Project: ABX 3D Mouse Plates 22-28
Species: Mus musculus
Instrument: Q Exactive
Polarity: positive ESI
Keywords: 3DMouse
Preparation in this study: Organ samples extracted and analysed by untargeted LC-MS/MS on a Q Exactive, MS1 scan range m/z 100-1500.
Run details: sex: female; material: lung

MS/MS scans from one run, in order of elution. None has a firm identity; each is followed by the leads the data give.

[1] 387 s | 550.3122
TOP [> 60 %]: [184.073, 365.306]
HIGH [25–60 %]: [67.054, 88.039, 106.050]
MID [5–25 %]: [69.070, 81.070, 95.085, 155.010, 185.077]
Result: Likely the lipid LPS 20:2 (C26H48NO9P, [M+H]+). Estimated probability 0.74.
Fragment ions: 67.054: C5H7+; 69.070: C5H9+; 81.070: C6H9+; 88.039: C3H6NO2+; 95.085: C7H11+; 106.050: C3H8NO3+; 155.010: C3H8O5P+; 184.073: C5H15NO4P+

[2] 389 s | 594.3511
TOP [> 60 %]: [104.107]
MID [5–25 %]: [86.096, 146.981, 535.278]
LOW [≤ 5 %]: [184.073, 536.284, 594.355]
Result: Tentatively the lipid LPC 22:4 (C30H54NO7P, [M+Na]+). Estimated probability 0.62.
Fragment ions: 86.096: C5H12N+; 104.107: C5H14NO+; 146.981: C2H5NaO4P+; 535.278: C27H45NaO7P+ loss of C3H9N; 594.355: C30H54NNaO7P+ precursor

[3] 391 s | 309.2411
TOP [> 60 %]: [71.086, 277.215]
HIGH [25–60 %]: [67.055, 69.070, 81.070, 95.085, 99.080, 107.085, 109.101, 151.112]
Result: Tentatively the lipid FA 18:3;O methyl ester (C19H32O3, [M+H]+). Estimated probability 0.62.
Fragment ions: 67.055: C5H7+; 69.070: C5H9+; 71.086: C5H11+; 81.070: C6H9+; 95.085: C7H11+; 99.080: C6H11O+; 107.085: C8H11+; 109.101: C8H13+; 151.112: C10H15O+ loss of C9H18O2; 277.215: C18H29O2+ loss of CH4O

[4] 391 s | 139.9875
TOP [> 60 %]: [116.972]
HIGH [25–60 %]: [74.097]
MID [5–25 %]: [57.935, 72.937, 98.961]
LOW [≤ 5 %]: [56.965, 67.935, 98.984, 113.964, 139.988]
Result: Reads as inorganic or metal-containing ion. Estimated probability 0.80.

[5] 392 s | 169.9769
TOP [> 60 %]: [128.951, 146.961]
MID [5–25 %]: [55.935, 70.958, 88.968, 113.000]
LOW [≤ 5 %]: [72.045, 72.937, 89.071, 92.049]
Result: Reads as inorganic or metal-containing ion. Estimated probability 0.80.

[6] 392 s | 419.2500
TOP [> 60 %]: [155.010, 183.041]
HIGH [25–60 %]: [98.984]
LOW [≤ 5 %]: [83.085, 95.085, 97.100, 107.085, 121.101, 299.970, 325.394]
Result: Tentative formulas, best first: C21H36N2NaO5+, score 0.14. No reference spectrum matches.

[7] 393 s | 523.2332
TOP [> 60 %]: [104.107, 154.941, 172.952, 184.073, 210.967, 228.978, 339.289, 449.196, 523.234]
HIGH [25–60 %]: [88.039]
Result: By mass alone: 104.107 C5H14NO+, 88.039 C3H6NO2+. No confident formula. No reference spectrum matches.

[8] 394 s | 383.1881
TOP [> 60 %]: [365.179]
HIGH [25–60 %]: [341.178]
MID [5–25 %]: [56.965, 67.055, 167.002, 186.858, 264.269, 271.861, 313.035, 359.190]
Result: Losses from the precursor: H2O to 365.179, C2H2O to 341.178. By mass alone: 67.055 C5H7+. No confident formula. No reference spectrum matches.

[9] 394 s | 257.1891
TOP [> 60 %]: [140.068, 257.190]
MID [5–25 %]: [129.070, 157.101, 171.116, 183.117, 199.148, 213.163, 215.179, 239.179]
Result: Composition C18H25O+; not identified further. Estimated probability 1.00.
Fragment ions: 129.070: C10H9+ loss of C8H16O; 157.101: C12H13+ loss of C6H12O; 171.116: C13H15+ loss of C5H10O; 183.117: C14H15+ loss of C4H10O; 199.148: C15H19+ loss of C3H6O; 213.163: C16H21+ loss of C2H4O; 215.179: C16H23+ loss of C2H2O; 239.179: C18H23+ loss of H2O; 257.190: C18H25O+ precursor

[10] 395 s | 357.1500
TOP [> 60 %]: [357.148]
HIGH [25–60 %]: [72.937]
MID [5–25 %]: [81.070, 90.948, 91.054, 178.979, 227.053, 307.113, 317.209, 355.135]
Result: Likely iron adduct ion: FeC17H32NOCl+. Estimated probability 0.79.

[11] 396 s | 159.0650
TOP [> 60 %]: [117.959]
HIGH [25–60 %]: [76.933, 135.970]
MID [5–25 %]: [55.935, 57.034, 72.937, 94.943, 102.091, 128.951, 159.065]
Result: Best ion formula, uncertain: C7H11O4+. A better scan would help confirm this. Much of the strong signal is not assigned to this ion.

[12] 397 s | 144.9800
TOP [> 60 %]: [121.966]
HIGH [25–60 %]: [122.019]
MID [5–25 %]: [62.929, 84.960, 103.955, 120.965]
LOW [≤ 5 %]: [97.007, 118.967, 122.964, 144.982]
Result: Reads as inorganic or metal-containing ion. Estimated probability 0.80.

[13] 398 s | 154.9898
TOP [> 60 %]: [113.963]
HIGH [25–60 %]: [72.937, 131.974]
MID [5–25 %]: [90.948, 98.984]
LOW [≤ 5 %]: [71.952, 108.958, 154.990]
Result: Reads as inorganic or metal-containing ion. Estimated probability 0.80.

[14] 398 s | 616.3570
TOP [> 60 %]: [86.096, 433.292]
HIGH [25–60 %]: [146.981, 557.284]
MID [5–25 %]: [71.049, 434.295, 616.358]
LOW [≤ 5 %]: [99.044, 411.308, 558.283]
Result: Tentatively the lipid PC 21:1;O (C29H56NO9P, [M+Na]+). Estimated probability 0.59.
Fragment ions: 71.049: C4H7O+; 86.096: C5H12N+; 146.981: C2H5NaO4P+; 433.292: C24H42NaO5+ loss of C5H14NO4P; 557.284: C26H47NaO9P+ loss of C3H9N; 616.358: C29H56NNaO9P+ precursor

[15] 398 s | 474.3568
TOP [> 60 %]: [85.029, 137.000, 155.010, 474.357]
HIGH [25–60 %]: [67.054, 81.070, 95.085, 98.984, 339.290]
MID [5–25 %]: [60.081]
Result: Composition C29H48NO4+; not identified further. Class: Fatty Acyls. Estimated probability 0.96.
Fragment ions: 60.081: C3H10N+; 67.054: C5H7+; 81.070: C6H9+; 85.029: C4H5O2+; 95.085: C7H11+; 339.290: C24H37N+•; 474.357: C29H48NO4+ precursor

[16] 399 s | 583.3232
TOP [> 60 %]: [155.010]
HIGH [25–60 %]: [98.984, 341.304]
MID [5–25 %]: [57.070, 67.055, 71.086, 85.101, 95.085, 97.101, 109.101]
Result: Likely the lipid LPI 18:0 (C27H53O12P, [M+H-H2O]+). Estimated probability 0.81.
Fragment ions: 57.070: C4H9+; 67.055: C5H7+; 71.086: C5H11+; 85.101: C6H13+; 95.085: C7H11+; 97.101: C7H13+; 98.984: H4O4P+; 109.101: C8H13+; 155.010: C3H8O5P+; 341.304: C21H41O3+

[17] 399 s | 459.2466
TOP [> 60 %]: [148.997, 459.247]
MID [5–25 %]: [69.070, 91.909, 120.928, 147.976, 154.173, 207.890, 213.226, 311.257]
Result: Best ion formula, uncertain: C21H41NaO7P+. A better scan would help confirm this. Estimated probability 0.80.
Fragment ions: 69.070: C5H9+; 148.997: C2H7NaO4P+; 311.257: C19H35O3+ loss of C2H6NaO4P; 459.247: C21H41NaO7P+ precursor

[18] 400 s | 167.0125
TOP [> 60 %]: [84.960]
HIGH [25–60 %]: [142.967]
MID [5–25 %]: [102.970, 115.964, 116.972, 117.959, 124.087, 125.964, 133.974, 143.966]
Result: Reads as inorganic or metal-containing ion. Estimated probability 0.80.

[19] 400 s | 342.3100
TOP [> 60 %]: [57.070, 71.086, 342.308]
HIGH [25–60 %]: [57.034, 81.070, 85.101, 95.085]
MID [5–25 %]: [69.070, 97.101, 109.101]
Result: By mass alone: 109.101 C8H13+, 97.101 C7H13+, 95.085 C7H11+, 85.101 C6H13+, 81.070 C6H9+, 71.086 C5H11+, 69.070 C5H9+, 57.070 C4H9+, 57.034 C3H5O+. Tentative formulas, best first: C19H40N3O2+, score 0.32. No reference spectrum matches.

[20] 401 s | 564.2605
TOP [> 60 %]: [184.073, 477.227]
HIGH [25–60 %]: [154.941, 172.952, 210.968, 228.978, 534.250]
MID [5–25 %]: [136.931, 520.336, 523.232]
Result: Losses from the precursor: CH2O to 534.250. No confident formula. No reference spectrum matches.

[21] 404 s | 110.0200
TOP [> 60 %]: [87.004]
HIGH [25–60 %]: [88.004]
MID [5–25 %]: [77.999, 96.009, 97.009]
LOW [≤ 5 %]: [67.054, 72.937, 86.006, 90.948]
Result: Likely magnesium adduct ion: MgC2H4N3O+. A better scan would help confirm this. Estimated probability 0.89.

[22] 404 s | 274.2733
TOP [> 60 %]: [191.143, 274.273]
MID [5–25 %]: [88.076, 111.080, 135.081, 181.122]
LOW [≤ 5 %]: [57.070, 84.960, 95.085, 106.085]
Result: Composition C16H36NO2+; not identified further. Much of the strong signal is not assigned to this ion.

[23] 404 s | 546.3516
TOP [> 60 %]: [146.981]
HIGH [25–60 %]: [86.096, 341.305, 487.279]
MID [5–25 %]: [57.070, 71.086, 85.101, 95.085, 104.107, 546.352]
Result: C26H54NNaO7P+; most likely C26H54NO7P as [M+Na]+. No structure assigned. Estimated probability 1.00.
Fragment ions: 57.070: C4H9+; 71.086: C5H11+; 85.101: C6H13+; 86.096: C5H12N+; 95.085: C7H11+; 104.107: C5H14NO+; 146.981: C2H5NaO4P+; 341.305: C21H41O3+; 487.279: C23H45NaO7P+ loss of C3H9N; 546.352: C26H54NNaO7P+ precursor

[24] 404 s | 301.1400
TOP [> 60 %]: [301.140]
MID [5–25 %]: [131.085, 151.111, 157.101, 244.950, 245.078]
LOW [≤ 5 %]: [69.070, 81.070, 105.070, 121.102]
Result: Best ion formula, uncertain: C16H22NaO4+. Estimated probability 0.78.
Fragment ions: 69.070: C5H9+; 81.070: C6H9+; 105.070: C8H9+ loss of C8H13NaO4; 121.102: C9H13+ loss of C7H9NaO4; 131.085: C10H11+ loss of C6H11NaO4; 151.111: C10H15O+ loss of C6H7NaO3; 157.101: C12H13+ loss of C4H9NaO4; 245.078: C12H14NaO4+ loss of C4H8; 301.140: C16H22NaO4+ precursor

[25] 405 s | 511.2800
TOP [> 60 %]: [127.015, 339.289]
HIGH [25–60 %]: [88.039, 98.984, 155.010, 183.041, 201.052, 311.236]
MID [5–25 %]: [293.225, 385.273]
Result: Best ion formula, uncertain: C27H44O7P+. Estimated probability 0.65.
Fragment ions: 98.984: H4O4P+; 127.015: C2H8O4P+; 155.010: C3H8O5P+; 183.041: C5H12O5P+; 201.052: C5H14O6P+; 293.225: C22H29+; 311.236: C22H31O+; 339.289: C21H39O3+ loss of C6H5O4P; 385.273: C25H37O3+ loss of C2H7O4P
Chance of each structure for C27H43O7P [M+H]+: CCC=CCC=CCC=CCC=CCC=CCC=CCCC(=O)OCC(O)COP(=O)(O)OCC (in silico) (18%); none of these (82%)

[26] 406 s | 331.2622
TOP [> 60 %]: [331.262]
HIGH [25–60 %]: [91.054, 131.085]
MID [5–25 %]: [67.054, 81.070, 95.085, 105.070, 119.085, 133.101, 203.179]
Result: C22H35O2+; most likely C22H34O2 as [M+H]+. No structure assigned. Estimated probability 0.77.
Fragment ions: 67.054: C5H7+; 81.070: C6H9+; 91.054: C7H7+; 95.085: C7H11+; 105.070: C8H9+; 119.085: C9H11+; 131.085: C10H11+; 133.101: C10H13+ loss of C12H22O2; 203.179: C15H23+ loss of C7H12O2; 331.262: C22H35O2+ precursor

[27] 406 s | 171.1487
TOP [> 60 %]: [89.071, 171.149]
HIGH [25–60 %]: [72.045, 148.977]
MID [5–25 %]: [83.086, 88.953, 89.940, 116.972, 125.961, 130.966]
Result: Tentatively 3-Cyclohexyl-1,1-dimethylurea, CN(C)C(=O)NC1CCCCC1 (C9H18N2O, [M+H]+). Estimated probability 0.59.
Fragment ions: 72.045: C3H6NO+ loss of C6H13N; 83.086: C6H11+ loss of C3H8N2O; 89.071: C3H9N2O+ loss of C6H10; 171.149: C9H19N2O+ precursor
Chance of each structure for C9H18N2O [M+H]+: 3-Cyclohexyl-1,1-dimethylurea, CN(C)C(=O)NC1CCCCC1 (59%); none of these (41%)

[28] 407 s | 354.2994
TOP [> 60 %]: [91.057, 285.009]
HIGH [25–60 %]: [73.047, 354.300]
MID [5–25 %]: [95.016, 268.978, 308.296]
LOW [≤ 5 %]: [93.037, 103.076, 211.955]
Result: Best ion formula, uncertain: C21H40NO3+. A better scan would help confirm this. Much of the strong signal is not assigned to this ion.

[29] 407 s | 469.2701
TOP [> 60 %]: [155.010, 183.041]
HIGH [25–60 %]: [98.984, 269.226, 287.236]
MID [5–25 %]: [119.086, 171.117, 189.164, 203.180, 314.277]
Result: Best ion formula, uncertain: C25H42O6P+. This ion alone may not settle the call. Estimated probability 0.67.
Fragment ions: 98.984: H4O4P+; 119.086: C9H11+; 155.010: C3H8O5P+; 171.117: C13H15+; 183.041: C5H12O5P+; 189.164: C14H21+; 203.180: C15H23+; 269.226: C20H29+; 287.236: C20H31O+ loss of C5H11O5P

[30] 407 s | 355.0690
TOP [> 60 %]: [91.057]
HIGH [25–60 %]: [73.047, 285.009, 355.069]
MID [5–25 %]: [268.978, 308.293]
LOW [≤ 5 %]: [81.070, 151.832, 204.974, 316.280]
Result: Reads as siloxane background ion. Estimated probability 0.95.

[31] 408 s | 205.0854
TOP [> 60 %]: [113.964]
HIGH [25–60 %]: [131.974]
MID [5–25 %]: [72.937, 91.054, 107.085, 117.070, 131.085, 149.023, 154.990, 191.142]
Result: Composition C12H13O3+; not identified further. Much of the strong signal is not assigned to this ion.

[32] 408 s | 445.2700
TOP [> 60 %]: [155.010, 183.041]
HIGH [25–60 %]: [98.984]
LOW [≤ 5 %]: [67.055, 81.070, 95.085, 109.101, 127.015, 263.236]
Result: Best ion formula, uncertain: C23H42O6P+. This ion alone may not settle the call. Estimated probability 0.74.
Fragment ions: 81.070: C6H9+; 95.085: C7H11+; 98.984: H4O4P+; 155.010: C3H8O5P+; 183.041: C5H12O5P+; 263.236: C18H31O+ loss of C5H11O5P

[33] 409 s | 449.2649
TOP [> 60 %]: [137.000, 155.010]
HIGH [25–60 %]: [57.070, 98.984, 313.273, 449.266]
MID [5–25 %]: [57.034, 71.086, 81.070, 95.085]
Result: By mass alone: 95.085 C7H11+, 81.070 C6H9+, 71.086 C5H11+, 57.070 C4H9+, 57.034 C3H5O+. Tentative formulas, best first: C22H42O7P+, score 0.33. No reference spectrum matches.

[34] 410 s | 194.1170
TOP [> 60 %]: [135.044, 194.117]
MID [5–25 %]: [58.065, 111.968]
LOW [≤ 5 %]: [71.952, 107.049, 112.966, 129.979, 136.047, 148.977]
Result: Tentatively (4-carboxyphenyl)methyl-trimethylazanium, C[N+](C)(C)Cc1ccc(C(=O)O)cc1 (C11H16NO2, [M]+). Estimated probability 0.57.
Fragment ions: 58.065: C3H8N+ loss of C8H8O2; 135.044: C8H7O2+ loss of C3H9N; 194.117: C11H16NO2+ precursor
Chance of each structure for C11H16NO2 [M]+: (4-carboxyphenyl)methyl-trimethylazanium, C[N+](C)(C)Cc1ccc(C(=O)O)cc1 (57%); (3-carboxyphenyl)methyl-trimethylazanium, C[N+](C)(C)Cc1cccc(C(=O)O)c1 (6%); none of these (37%)
